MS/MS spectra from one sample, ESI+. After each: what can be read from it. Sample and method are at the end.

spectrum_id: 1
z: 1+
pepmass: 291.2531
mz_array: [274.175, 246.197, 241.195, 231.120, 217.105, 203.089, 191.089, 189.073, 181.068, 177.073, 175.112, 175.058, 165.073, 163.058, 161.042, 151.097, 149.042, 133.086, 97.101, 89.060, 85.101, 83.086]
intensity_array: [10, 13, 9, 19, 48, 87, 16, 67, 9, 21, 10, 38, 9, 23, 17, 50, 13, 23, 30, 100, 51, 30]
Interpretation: [M+H]+ of C16H34O4; a weak lead is 2-[2-(2-decoxyethoxy)ethoxy]ethanol, CCCCCCCCCCOCCOCCOCCO or something close to it. RT 10.3 min.

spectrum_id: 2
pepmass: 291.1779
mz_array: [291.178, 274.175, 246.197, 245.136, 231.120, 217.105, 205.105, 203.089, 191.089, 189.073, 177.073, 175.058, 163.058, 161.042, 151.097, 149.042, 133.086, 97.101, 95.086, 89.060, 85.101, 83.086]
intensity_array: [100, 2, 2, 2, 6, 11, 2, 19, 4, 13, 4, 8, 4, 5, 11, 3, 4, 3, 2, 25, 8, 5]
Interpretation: Tentative composition C18H27OS+. A better scan would help confirm this. RT 10.4 min.

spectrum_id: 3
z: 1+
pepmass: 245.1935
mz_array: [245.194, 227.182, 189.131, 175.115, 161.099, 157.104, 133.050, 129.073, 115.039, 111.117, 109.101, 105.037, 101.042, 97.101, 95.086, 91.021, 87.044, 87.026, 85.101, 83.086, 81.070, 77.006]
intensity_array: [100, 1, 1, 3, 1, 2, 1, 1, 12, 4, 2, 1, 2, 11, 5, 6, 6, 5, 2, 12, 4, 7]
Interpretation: Mass differences fit H2O to 227.182. Likely formula C14H28OS ([M+H]+, ion C14H29OS+). A better scan would help confirm this. RT 10.4 min.

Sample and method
Source given for the study: environmental samples
Instrument: Q Exactive
Study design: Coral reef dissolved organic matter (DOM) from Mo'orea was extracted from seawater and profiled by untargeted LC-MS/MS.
Setting: coral reef, Mo'orea
Method: Q Exactive LC-MS/MS, PPL extract
Material: seawater DOM (PPL extract)
Dataset: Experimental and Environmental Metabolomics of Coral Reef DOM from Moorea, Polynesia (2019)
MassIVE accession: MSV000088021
